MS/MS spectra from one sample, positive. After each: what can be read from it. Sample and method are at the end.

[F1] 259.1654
DOMINANT (over 30%) | 114.0914 [C6H12NO+]; 146.1176 [C7H16NO2+]; 156.1384 [C9H18NO+]; 242.1753
INTERMEDIATE (5 to 30%) | 96.0808 [C6H10N+]; 100.0757 [C5H10NO+]; 129.0911 [C7H13O2+]; 192.1019 [C11H14NO2+ loss of CH9NO2]; 213.1598 [C11H21N2O2+ loss of CH2O2]; 227.1755; 241.1551 [C12H21N2O3+ loss of H2O]
MINOR (up to 5%) | 79.0545; 83.0857; 97.0649; 114.0552; 115.0755; 128.1070; 156.0659; 210.1126; 241.1917; 242.1404
Annotation: C12H23N2O4+; most likely C12H22N2O4 as [M+H]+. No structure assigned. (p = 0.81). RT = 196 s

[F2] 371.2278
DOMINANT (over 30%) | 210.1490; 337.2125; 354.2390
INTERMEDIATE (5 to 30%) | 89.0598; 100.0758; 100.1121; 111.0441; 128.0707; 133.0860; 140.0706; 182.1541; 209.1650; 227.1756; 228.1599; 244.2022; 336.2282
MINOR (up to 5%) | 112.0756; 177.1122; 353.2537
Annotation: The ion is C16H35O9+. Much of the strong signal is not assigned to this ion. RT = 201 s

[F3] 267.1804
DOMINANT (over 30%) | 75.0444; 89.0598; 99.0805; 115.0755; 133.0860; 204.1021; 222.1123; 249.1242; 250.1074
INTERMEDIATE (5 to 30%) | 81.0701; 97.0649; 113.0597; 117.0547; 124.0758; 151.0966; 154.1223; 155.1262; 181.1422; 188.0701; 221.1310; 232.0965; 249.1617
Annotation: Low-mass fragments fit 154.1223 C9H16NO+, 151.0966 C6H15O4+, 133.0860 C6H13O3+, 124.0758 C7H10NO+, 89.0598 C4H9O2+, 75.0444 C3H7O2+. Possible markers: 133.0860 (polyethylene glycol unit), 89.0598 (polyethylene glycol unit). Formula: undetermined. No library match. RT = 202 s

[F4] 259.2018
DOMINANT (over 30%) | 142.0323; 156.1385 [C9H18NO+]
INTERMEDIATE (5 to 30%) | 100.0758 [C5H10NO+]; 115.0754 [C6H11O2+]; 170.0271; 192.1020; 210.1128; 214.1438 [C11H20NO3+ loss of C2H7N]; 242.1387
MINOR (up to 5%) | 80.0498; 99.0807; 111.0441; 114.0373; 114.0914; 128.0707; 164.1073; 199.0540; 227.0484; 241.0973
Annotation: C13H27N2O3+; most likely C13H26N2O3 as [M+H]+. No structure assigned. A better scan would help confirm this. (p = 0.90). RT = 203 s

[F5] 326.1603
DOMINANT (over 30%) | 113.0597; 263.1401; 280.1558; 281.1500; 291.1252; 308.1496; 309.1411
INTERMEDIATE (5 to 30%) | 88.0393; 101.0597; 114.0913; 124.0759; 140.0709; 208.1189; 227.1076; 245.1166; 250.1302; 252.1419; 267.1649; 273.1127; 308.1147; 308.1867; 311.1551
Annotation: Best ion formula, uncertain: C16H24NO6+. RT = 204 s

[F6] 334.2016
DOMINANT (over 30%) | 334.2023 [C19H28NO4+ precursor]
MINOR (up to 5%) | 95.0491 [C6H7O+]; 96.0807 [C6H10N+]; 109.0651 [C7H9O+]; 119.0856 [C9H11+]; 125.0598 [C7H9O2+]; 156.1022 [C8H14NO2+]; 176.1434 [C12H18N+]; 182.1176 [C10H16NO2+]; 253.1067; 263.1290 [C15H19O4+ loss of C4H9N]; 281.1025; 281.1387; 289.1197; 289.1553; 299.1108; 299.1478; 316.1247; 316.1590; 316.1918 [C19H26NO3+ loss of H2O]; 317.1134; 317.1503
Annotation: C19H28NO4+; most likely C19H27NO4 as [M+H]+. No structure assigned. (p = 0.88). RT = 207 s

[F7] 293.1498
DOMINANT (over 30%) | 275.1390 [C15H19N2O3+ loss of H2O]; 293.1506 [C15H21N2O4+ precursor]
INTERMEDIATE (5 to 30%) | 124.0758 [C7H10NO+]; 136.0758 [C8H10NO+]; 230.1180 [C14H16NO2+ loss of CH5NO2]; 233.1301; 247.1451 [C14H19N2O2+ loss of CH2O2]; 248.1284 [C14H18NO3+ loss of CH3NO]; 257.1281 [C15H17N2O2+ loss of 2 H2O]; 261.1234 [C14H17N2O3+ loss of CH4O]; 275.1034; 276.1224 [C15H18NO4+ loss of NH3]
MINOR (up to 5%) | 138.0915 [C8H12NO+]; 152.0708 [C8H10NO2+]; 174.0907 [C11H12NO+]; 175.0995 [C11H13NO+•]; 176.1070 [C11H14NO+]; 202.1231 [C13H16NO+ loss of C2H5NO3]; 204.1385 [C13H18NO+ loss of C2H3NO3]; 216.1026 [C13H14NO2+ loss of C2H7NO2]; 232.1332 [C14H18NO2+ loss of CH3NO2]; 258.1131 [C15H16NO3+ loss of H2O + NH3]
Annotation: C15H21N2O4+; most likely C15H20N2O4 as [M+H]+. No structure assigned. (p = 0.74). RT = 207 s.
Candidates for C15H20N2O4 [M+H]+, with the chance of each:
- Bripiodionen, CC(C)C1OC(=C2C(=O)C(CC(N)=O)N=C2O)C=CC1C (0.06)
- Epiderstatin, CC1CC(C)C(O)=NC1=CC(=O)CC1CC(=O)N=C(O)C1 (0.05)
- not listed (0.89)

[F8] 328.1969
DOMINANT (over 30%) | 89.0599 [C4H9O2+]; 117.0547 [C5H9O3+]
INTERMEDIATE (5 to 30%) | 87.0442 [C4H7O2+]; 103.0390 [C4H7O3+]; 103.0755 [C5H11O2+]; 133.0861 [C6H13O3+]; 161.0811 [C7H13O4+]; 177.1125 [C8H17O4+]; 247.1333; 275.1286; 293.1030; 293.1401; 311.1141; 311.1693
MINOR (up to 5%) | 229.1229; 247.0966; 257.1178; 265.1066; 275.0924; 283.1761 [C12H27O7+ loss of CH3NO]; 292.1180; 310.1285
Annotation: [M+NH4]+ of C13H26O8; a weak lead is COC(=O)COCCOCCOCCOCCOCCO or something close to it. (p = 0.52). RT = 214 s.
Candidates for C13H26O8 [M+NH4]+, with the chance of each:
- COC(=O)COCCOCCOCCOCCOCCO (0.24)
- not listed (0.76)

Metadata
Source given for the study: Ocean Environmental Samples
MS platform: Q Exactive
Run details: method: Q Exactive
Title: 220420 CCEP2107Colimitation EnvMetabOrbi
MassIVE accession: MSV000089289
